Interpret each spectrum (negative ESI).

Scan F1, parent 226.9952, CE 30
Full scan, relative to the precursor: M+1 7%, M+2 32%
57.0330 <17> "C3H5O-"
71.0123 <17> "C3H3O2-"
83.0122 <12> "C4H3O2-"
85.0279 <15> "C4H5O2-"
99.0071 <95> "C4H3O3-"
101.0230 <4> "C4H5O3-"
111.0071 <51> "C5H3O3-"
112.9864 <100> "C4HO4-"
129.0176 <29> "C5H5O4-"
142.9973 <13> "C5H3O5-"
173.0076 <25> "C6H5O6-"
226.9958 <11> "precursor"
Call: Likely formula C6H9ClO7 ([M-H]-, ion C6H8ClO7-). (p = 0.81). Eluted at 5.7 min.
Structure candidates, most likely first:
- O=C1OC(C(O)CO)C2(O)OC12O as [M+Cl]-: 0.08
- 5-[(1S)-1,2-dihydroxyethyl]-4-hydroperoxyoxolane-2,3-dione, O=C1OC(C(O)CO)C(OO)C1=O as [M+Cl]-: 0.07
- 5-[(1S)-1,2-dihydroxyethyl]-3,3-dihydroxyoxolane-2,4-dione, O=C1OC(C(O)CO)C(=O)C1(O)O as [M+Cl]-: 0.06
- O=C(O)C(O)C(O)C(Cl)C(O)C(=O)O as [M-H]- (in silico): 0.04
- none of these: 0.75

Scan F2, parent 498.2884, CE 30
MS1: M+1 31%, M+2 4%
152.9948 <1>
269.2477 <1> "C17H33O2-"
270.2508 <4>
498.2876 <100> "precursor"
Call: Tentative composition C26H44NO6S-. This scan alone may not settle the call. (p = 0.75). Eluted at 5.5 min.
Structure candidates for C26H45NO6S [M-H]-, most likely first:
- Taurodeoxycholic acid, CC(CCC(=O)NCCS(=O)(=O)O)C1CCC2C3CCC4CC(O)CCC4(C)C3CC(O)C12C: 0.19
- none of these: 0.81

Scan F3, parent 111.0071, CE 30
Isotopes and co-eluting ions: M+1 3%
55.0174 <29> "C3H3O-"
57.0412 <7>
83.0122 <100> "C4H3O2-"
111.0072 <13> "precursor"
Call: Likely formula C5H4O3 ([M-H]-, ion C5H3O3-). (p = 0.77). Eluted at 5.6 min.
Structure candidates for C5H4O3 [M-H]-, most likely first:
- 3-hydroxy-2H-pyran-2-one, O=c1occcc1O: 0.17
- 3-Hydroxy-4H-pyran-4-one, O=c1ccocc1O: 0.03
- none of these: 0.80

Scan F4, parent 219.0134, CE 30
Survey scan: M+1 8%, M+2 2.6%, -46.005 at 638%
52.0566 <42>
57.0331 <63> "C3H5O-"
71.0122 <50> "C3H3O2-"
99.0071 <78> "C4H3O3-"
112.9867 <53> "C4HO4-"
129.0169 <47> "C5H5O4-"
199.8772 <100>
199.8954 <54>
Call: Tentative composition C7H7O8-. (p = 0.82). Eluted at 5.6 min.

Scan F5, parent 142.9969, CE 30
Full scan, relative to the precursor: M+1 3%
71.0122 <30> "C3H3O2-"
74.0970 <20>
124.9862 <32>
142.9971 <100> "precursor"
Call: Tentative composition C5H3O5-. (p = 0.88). Eluted at 5.5 min.

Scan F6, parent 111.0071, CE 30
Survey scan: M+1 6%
55.0175 <44> "C3H3O-"
67.8963 <9>
83.0123 <100> "C4H3O2-"
111.0068 <13> "precursor"
Call: Tentative composition C5H3O3-. (p = 0.54). Eluted at 5.5 min.

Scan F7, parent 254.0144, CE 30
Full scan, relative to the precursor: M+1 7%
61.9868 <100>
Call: Reads as inorganic or metal-containing ion. (p = 0.65). Eluted at 5.7 min.

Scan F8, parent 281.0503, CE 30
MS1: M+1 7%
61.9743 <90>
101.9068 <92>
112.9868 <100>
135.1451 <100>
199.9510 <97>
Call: Tentative composition C9H13O10-. This scan alone may not settle the call. Much of the strong signal is not assigned to this ion. Eluted at 5.5 min.

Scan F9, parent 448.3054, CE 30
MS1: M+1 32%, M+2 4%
73.8808 <1>
74.0232 <32> "C2H4NO2-"
199.8500 <3>
244.0014 <1>
357.4275 <1>
368.9831 <1>
448.3049 <100> "precursor"
Call: Tentative composition C26H42NO5-. (p = 0.71). Eluted at 5.5 min.

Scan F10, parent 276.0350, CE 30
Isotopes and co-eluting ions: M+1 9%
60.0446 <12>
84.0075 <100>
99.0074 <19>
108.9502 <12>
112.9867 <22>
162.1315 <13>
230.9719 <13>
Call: Ranked ion formulas (unconfirmed): C9H10NO9- 0.61. If right, neutral C9H11NO9, [M-H]-. Under C9H10NO9-: peaks explained: 112.9867 C4HO4-, 99.0074 C4H3O3-, 84.0075 C3H2NO2-, 60.0446 C2H6NO-. Eluted at 5.7 min.

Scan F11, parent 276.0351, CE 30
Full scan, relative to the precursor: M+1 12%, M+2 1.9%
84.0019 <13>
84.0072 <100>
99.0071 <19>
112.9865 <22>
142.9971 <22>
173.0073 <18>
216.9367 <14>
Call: By mass alone: 142.9971 C5H3O5-, 84.0072 C3H2NO2-. Ranked ion formulas (unconfirmed): C10H14NO4S2- 0.50. Eluted at 5.6 min.

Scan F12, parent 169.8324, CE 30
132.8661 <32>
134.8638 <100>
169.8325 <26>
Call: Reads as inorganic or metal-containing ion. (p = 0.65). Eluted at 5.5 min.

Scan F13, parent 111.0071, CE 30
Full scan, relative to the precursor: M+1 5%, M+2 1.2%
55.0175 <35> "C3H3O-"
57.9346 <4>
67.8978 <6>
83.0122 <100> "C4H3O2-"
111.0071 <25> "precursor"
Call: Tentative composition C5H3O3-. (p = 0.54). Eluted at 5.6 min.

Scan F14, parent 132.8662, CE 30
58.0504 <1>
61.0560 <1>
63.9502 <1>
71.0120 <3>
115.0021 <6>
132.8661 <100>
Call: Unassigned. Eluted at 5.6 min.

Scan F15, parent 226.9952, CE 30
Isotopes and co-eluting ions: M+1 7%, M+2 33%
57.0329 <15> "C3H5O-"
68.9965 <4> "C3HO2-"
71.0122 <20> "C3H3O2-"
73.0280 <7> "C3H5O2-"
83.0122 <13> "C4H3O2-"
85.0279 <14> "C4H5O2-"
99.0071 <99> "C4H3O3-"
111.0072 <47> "C5H3O3-"
112.9864 <100> "C4HO4-"
129.0178 <28> "C5H5O4-"
142.9974 <11> "C5H3O5-"
173.0077 <25> "C6H5O6-"
226.9950 <12> "precursor"
Call: Likely formula C6H9ClO7 ([M-H]-, ion C6H8ClO7-). (p = 0.81). Eluted at 5.6 min.
Structure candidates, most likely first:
- O=C1OC(C(O)CO)C2(O)OC12O as [M+Cl]-: 0.08
- 5-[(1S)-1,2-dihydroxyethyl]-4-hydroperoxyoxolane-2,3-dione, O=C1OC(C(O)CO)C(OO)C1=O as [M+Cl]-: 0.07
- 5-[(1S)-1,2-dihydroxyethyl]-3,3-dihydroxyoxolane-2,4-dione, O=C1OC(C(O)CO)C(=O)C1(O)O as [M+Cl]-: 0.06
- O=C(O)C(O)C(O)C(Cl)C(O)C(=O)O as [M-H]- (in silico): 0.04
- none of these: 0.75

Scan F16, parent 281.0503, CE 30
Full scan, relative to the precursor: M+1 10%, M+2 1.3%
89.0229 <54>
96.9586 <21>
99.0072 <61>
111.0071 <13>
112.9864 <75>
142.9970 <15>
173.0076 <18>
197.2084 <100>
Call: Reads as inorganic or metal-containing ion. This scan alone may not settle the call. (p = 0.78). Eluted at 5.6 min.

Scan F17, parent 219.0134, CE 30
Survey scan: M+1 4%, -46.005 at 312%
61.9049 <58>
99.0071 <100> "C4H3O3-"
123.8513 <65>
129.0181 <95> "C5H5O4-"
174.8660 <68>
Call: Tentative composition C7H7O8-. (p = 0.80). Eluted at 5.5 min.

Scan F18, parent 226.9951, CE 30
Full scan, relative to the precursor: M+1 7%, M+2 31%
57.0331 <20> "C3H5O-"
71.0122 <18> "C3H3O2-"
73.0280 <6> "C3H5O2-"
83.0124 <13> "C4H3O2-"
85.0278 <15> "C4H5O2-"
99.0071 <100> "C4H3O3-"
111.0072 <52> "C5H3O3-"
112.9864 <97> "C4HO4-"
129.0176 <30> "C5H5O4-"
142.9974 <12> "C5H3O5-"
173.0076 <25> "C6H5O6-"
226.9951 <12> "precursor"
Call: Likely formula C6H9ClO7 ([M-H]-, ion C6H8ClO7-). (p = 0.81). Eluted at 5.5 min.
Structure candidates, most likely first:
- O=C1OC(C(O)CO)C2(O)OC12O as [M+Cl]-: 0.08
- 5-[(1S)-1,2-dihydroxyethyl]-4-hydroperoxyoxolane-2,3-dione, O=C1OC(C(O)CO)C(OO)C1=O as [M+Cl]-: 0.07
- 5-[(1S)-1,2-dihydroxyethyl]-3,3-dihydroxyoxolane-2,4-dione, O=C1OC(C(O)CO)C(=O)C1(O)O as [M+Cl]-: 0.06
- O=C(O)C(O)C(O)C(Cl)C(O)C(=O)O as [M-H]- (in silico): 0.04
- none of these: 0.75

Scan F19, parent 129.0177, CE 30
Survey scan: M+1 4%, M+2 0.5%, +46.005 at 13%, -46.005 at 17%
57.0331 <44> "C3H5O-"
66.0882 <21>
67.0174 <100> "C4H3O-"
87.8962 <21>
111.8761 <18>
Call: Tentative composition C5H5O4-. (p = 0.59). Eluted at 5.6 min.

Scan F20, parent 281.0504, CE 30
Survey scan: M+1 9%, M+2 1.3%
71.0121 <10> "C3H3O2-"
85.0283 <13> "C4H5O2-"
89.0228 <41> "C3H5O3-"
99.0073 <56> "C4H3O3-"
111.0075 <18> "C5H3O3-"
112.9867 <100> "C4HO4-"
142.9974 <27> "C5H3O5-"
165.0199 <12>
198.7991 <21>
198.8202 <39>
Call: Tentative composition C9H13O10-. (p = 0.69). Eluted at 5.6 min.
Structure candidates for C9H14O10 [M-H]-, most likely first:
- 2,3,5-trihydroxy-4-(2-hydroxypropanoyloxy)hexanedioic acid, CC(O)C(=O)OC(C(O)C(=O)O)C(O)C(O)C(=O)O: 0.06
- O=C(O)CC(O)(CC(=O)OC(O)C(O)CO)C(=O)O: 0.04
- O=C(O)C(C(=O)O)C1(O)OC(CO)C(O)C(O)C1O (in silico): 0.03
- none of these: 0.87

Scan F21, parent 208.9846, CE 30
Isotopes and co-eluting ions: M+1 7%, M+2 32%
99.0073 <5> "C4H3O3-"
112.9865 <16> "C4HO4- from *C1OC(=O)C(=O)C1=O"
142.9969 <100> "C5H3O5- from *C(O)C1OC(=O)C(=O)C1=O"
173.0076 <24> "C6H5O6-"
Call: Likely Dehydroascorbic acid, O=C1OC(C(O)CO)C(=O)C1=O (C6H6O6, [M+Cl]-). (p = 0.80). Eluted at 5.7 min.
Structure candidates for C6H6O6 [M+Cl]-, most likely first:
- Dehydroascorbic acid, O=C1OC(C(O)CO)C(=O)C1=O: 0.80
- none of these: 0.20

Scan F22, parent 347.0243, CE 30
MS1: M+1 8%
69.0489 <24>
71.0121 <29> "C3H3O2-"
112.9864 <100> "C4HO4-"
142.9965 <93> "C5H3O5-"
153.8876 <23>
173.0076 <54> "C6H5O6-"
197.7794 <92>
300.7871 <27>
304.1976 <29>
Call: Tentative composition C12H11O12-. (p = 0.59). Eluted at 5.5 min.

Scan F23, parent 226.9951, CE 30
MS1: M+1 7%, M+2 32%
57.0330 <20> "C3H5O-"
68.9966 <4> "C3HO2-"
71.0122 <19> "C3H3O2-"
73.0280 <6> "C3H5O2-"
83.0123 <11> "C4H3O2-"
85.0278 <20> "C4H5O2-"
99.0071 <88> "C4H3O3-"
111.0072 <51> "C5H3O3-"
112.9864 <100> "C4HO4-"
129.0176 <33> "C5H5O4-"
142.9969 <12> "C5H3O5-"
173.0076 <26> "C6H5O6-"
226.9953 <11> "precursor"
Call: Likely formula C6H9ClO7 ([M-H]-, ion C6H8ClO7-). (p = 0.81). Eluted at 5.5 min.
Structure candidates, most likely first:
- O=C1OC(C(O)CO)C2(O)OC12O as [M+Cl]-: 0.08
- 5-[(1S)-1,2-dihydroxyethyl]-4-hydroperoxyoxolane-2,3-dione, O=C1OC(C(O)CO)C(OO)C1=O as [M+Cl]-: 0.07
- 5-[(1S)-1,2-dihydroxyethyl]-3,3-dihydroxyoxolane-2,4-dione, O=C1OC(C(O)CO)C(=O)C1(O)O as [M+Cl]-: 0.06
- O=C(O)C(O)C(O)C(Cl)C(O)C(=O)O as [M-H]- (in silico): 0.04
- none of these: 0.75

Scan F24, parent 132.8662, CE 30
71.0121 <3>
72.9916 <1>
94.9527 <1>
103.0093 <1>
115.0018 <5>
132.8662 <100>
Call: No confident match or formula. Eluted at 5.5 min.

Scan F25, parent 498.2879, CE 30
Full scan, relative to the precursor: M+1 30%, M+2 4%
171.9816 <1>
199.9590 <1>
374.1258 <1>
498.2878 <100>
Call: Tentative composition C26H44NO6S-. This scan alone may not settle the call. Eluted at 5.6 min.

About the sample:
Source: Homo sapiens
Mass spectrometer: Thermo Q Exactive Plus Orbitrap
Material: jejunum lumen supernatant
Method: HILIC, negative mode
Time: time point 6
Run details: factor: Time point 6
Project: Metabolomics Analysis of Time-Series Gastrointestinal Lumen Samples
